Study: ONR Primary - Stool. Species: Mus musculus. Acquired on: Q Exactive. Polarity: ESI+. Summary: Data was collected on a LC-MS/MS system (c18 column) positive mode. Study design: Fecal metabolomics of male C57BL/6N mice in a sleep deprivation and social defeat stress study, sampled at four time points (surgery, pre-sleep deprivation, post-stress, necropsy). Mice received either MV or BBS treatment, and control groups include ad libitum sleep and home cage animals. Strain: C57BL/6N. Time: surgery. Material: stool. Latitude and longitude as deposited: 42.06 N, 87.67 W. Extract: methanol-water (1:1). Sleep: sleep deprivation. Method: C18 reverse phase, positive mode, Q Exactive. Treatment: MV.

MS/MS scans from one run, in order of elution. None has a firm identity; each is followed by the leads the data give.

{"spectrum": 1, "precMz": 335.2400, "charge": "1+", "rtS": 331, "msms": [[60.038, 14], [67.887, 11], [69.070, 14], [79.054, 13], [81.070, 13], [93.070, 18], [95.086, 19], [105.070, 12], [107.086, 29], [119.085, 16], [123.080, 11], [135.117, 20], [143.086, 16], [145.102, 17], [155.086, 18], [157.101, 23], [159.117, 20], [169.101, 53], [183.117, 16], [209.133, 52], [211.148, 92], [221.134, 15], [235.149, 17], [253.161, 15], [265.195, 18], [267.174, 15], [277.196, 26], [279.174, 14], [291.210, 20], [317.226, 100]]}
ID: Fragments with one fitting formula: 159.117 C12H15+, 145.102 C11H13+, 135.117 C10H15+, 119.085 C9H11+, 107.086 C8H11+, 105.070 C8H9+, 95.086 C7H11+, 93.070 C7H9+, 81.070 C6H9+, 79.054 C6H7+, 69.070 C5H9+.

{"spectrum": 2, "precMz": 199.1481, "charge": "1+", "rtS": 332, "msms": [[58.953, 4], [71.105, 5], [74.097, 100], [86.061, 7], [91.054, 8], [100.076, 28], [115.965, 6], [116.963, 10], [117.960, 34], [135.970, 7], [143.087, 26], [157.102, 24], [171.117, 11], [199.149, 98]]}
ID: The ion is C15H19+. This scan alone may not settle the call.

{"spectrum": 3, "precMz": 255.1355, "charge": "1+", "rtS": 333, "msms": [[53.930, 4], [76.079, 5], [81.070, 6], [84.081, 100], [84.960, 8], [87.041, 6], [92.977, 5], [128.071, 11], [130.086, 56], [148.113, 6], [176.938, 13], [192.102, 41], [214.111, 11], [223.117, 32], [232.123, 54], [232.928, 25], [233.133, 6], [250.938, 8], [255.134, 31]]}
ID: Fragments with one fitting formula: 148.113 C10H14N+, 130.086 C6H12NO2+, 128.071 C6H10NO2+, 84.081 C5H10N+, 81.070 C6H9+. Commonly read as 84.081 (lysine or pipecolate immonium), though other structures fit.

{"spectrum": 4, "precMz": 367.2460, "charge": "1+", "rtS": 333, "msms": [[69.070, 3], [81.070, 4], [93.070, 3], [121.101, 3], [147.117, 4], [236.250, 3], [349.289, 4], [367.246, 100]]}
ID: Best ion formula, uncertain: C19H36NaO5+.
Annotated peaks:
  367.246 C19H36NaO5+ (precursor)
  147.117 C11H15+
  121.101 C9H13+
  93.070 C7H9+
  81.070 C6H9+
  69.070 C5H9+

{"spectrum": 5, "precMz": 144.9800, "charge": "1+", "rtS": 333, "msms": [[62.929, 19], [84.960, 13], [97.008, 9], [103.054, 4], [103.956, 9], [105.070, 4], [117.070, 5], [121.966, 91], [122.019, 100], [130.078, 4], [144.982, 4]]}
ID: Reads as inorganic or metal-containing ion.

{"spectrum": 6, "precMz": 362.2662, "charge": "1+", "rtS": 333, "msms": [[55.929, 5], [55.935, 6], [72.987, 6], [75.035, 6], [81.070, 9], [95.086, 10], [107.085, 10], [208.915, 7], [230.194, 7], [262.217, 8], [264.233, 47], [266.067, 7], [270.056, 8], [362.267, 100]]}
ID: Best ion formula, uncertain: C20H37NNaO3+. This scan alone may not settle the call.
Annotated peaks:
  362.267 C20H37NNaO3+ (precursor)
  264.233 C17H30NO+
  262.217 C17H28NO+
  107.085 C8H11+
  95.086 C7H11+
  81.070 C6H9+

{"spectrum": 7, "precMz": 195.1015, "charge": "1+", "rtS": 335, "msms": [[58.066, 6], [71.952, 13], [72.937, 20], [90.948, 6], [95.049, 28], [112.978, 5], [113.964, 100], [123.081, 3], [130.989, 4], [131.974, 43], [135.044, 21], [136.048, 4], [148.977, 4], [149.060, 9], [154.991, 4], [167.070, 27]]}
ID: Likely formula C11H14O3 ([M+H]+, ion C11H15O3+). Much of the strong signal is not assigned to this ion.

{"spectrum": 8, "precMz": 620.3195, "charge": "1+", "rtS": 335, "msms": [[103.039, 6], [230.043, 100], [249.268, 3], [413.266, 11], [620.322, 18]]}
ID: Best ion formula, uncertain: C29H51NO11P+. Another ion of the same compound would help confirm this.
Annotated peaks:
  620.322 C29H51NO11P+ (precursor)
  413.266 C19H42O7P+
  230.043 C5H13NO7P+
  103.039 C4H7O3+

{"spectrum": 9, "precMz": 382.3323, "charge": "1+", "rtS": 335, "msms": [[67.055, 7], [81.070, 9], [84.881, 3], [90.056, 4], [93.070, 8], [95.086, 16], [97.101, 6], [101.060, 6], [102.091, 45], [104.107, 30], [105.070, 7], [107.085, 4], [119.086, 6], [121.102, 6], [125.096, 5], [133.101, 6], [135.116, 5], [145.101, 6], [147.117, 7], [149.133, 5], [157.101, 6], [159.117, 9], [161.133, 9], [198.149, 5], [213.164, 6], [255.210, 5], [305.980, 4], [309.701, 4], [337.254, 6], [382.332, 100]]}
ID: The ion is C23H44NO3+. This scan alone may not settle the call.
Annotated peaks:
  382.332 C23H44NO3+ (precursor)
  198.149 C11H20NO2+
  161.133 C12H17+
  159.117 C12H15+
  157.101 C12H13+
  149.133 C11H17+
  147.117 C11H15+
  145.101 C11H13+
  135.116 C10H15+
  133.101 C10H13+
  125.096 C8H13O+
  121.102 C9H13+
  119.086 C9H11+
  107.085 C8H11+
  105.070 C8H9+
  104.107 C5H14NO+
  102.091 C5H12NO+
  101.060 C5H9O2+
  97.101 C7H13+
  95.086 C7H11+
  93.070 C7H9+
  90.056 C3H8NO2+
  81.070 C6H9+
  67.055 C5H7+

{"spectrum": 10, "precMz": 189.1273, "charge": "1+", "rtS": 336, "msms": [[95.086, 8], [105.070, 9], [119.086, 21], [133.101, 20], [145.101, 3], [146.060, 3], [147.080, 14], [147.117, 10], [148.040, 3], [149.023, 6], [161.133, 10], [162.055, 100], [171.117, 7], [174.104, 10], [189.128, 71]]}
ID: The ion is C13H17O+.

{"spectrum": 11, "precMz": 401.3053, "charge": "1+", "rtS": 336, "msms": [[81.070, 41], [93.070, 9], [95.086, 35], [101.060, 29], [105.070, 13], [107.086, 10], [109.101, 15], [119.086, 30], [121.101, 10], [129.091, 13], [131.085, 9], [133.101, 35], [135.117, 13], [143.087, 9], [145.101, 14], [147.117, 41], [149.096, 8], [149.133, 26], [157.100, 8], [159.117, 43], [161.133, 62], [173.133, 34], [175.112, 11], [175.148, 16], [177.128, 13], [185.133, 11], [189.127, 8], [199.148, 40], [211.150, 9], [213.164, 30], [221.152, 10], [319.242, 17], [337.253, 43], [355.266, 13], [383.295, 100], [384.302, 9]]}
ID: [M+H-2H2O]+ of C26H44O5; best candidate, uncertain: CCOC(=O)CCC(C)C1CCC2C3C(O)C(O)C4CC(O)CCC4(C)C3CCC12C.
Annotated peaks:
  383.295 C26H39O2+
  337.253 C24H33O+
  319.242 C24H31+
  213.164 C16H21+
  199.148 C15H19+
  189.127 C13H17O+
  185.133 C14H17+
  177.128 C12H17O+
  175.148 C13H19+
  175.112 C12H15O+
  173.133 C13H17+
  161.133 C12H17+
  159.117 C12H15+
  157.100 C12H13+
  149.133 C11H17+
  149.096 C10H13O+
  147.117 C11H15+
  145.101 C11H13+
  135.117 C10H15+
  133.101 C10H13+
  131.085 C10H11+
  129.091 C7H13O2+
  121.101 C9H13+
  119.086 C9H11+
  109.101 C8H13+
  107.086 C8H11+
  105.070 C8H9+
  101.060 C5H9O2+
  95.086 C7H11+
  93.070 C7H9+
  81.070 C6H9+
Structure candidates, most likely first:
  CCOC(=O)CCC(C)C1CCC2C3C(O)C(O)C4CC(O)CCC4(C)C3CCC12C as [M+H-2H2O]+: 0.56
  CCOC(=O)CCC(C)C1CCC2C3C=CC4=CC(O)CCC4(C)C3CCC12C as [M+H]+: 0.04
  something else: 0.40

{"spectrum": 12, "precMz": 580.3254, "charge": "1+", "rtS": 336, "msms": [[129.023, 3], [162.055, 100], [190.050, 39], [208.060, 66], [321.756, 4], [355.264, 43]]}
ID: Candidate ion formulas, none certain: C27H51NO10P+, score 0.36; C34H46NO7+, score 0.22.

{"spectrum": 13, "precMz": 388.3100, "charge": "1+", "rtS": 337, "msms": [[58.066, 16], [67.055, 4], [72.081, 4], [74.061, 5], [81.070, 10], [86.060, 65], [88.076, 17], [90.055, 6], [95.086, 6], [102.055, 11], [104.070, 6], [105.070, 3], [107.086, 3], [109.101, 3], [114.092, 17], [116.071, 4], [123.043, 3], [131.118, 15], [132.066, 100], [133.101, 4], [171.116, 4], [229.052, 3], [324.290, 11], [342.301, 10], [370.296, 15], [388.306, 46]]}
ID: Fragments with one fitting formula: 132.066 C5H10NO3+, 131.118 C6H15N2O+, 114.092 C6H12NO+, 104.070 C4H10NO2+, 102.055 C4H8NO2+, 95.086 C7H11+, 90.055 C3H8NO2+, 88.076 C4H10NO+, 86.060 C4H8NO+, 81.070 C6H9+, 74.061 C3H8NO+, 58.066 C3H8N+.

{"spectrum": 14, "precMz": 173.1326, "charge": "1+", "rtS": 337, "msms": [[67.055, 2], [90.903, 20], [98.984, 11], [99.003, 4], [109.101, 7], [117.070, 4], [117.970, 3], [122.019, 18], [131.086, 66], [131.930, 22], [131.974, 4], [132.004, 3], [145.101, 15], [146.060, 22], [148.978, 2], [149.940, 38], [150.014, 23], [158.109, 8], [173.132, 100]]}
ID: Best ion formula, uncertain: C13H17+.

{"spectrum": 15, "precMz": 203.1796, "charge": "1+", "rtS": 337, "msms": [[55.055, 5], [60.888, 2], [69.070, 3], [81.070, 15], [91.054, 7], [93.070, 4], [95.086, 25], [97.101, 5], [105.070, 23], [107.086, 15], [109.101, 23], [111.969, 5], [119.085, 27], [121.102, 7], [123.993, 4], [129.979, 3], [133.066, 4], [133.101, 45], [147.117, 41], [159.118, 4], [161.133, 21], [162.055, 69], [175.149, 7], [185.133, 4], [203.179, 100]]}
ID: The ion is C15H23+.
Annotated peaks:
  203.179 C15H23+ (precursor)
  175.149 C13H19+
  161.133 C12H17+
  159.118 C12H15+
  147.117 C11H15+
  133.101 C10H13+
  121.102 C9H13+
  119.085 C9H11+
  109.101 C8H13+
  107.086 C8H11+
  105.070 C8H9+
  97.101 C7H13+
  95.086 C7H11+
  93.070 C7H9+
  91.054 C7H7+
  81.070 C6H9+
  69.070 C5H9+
  55.055 C4H7+
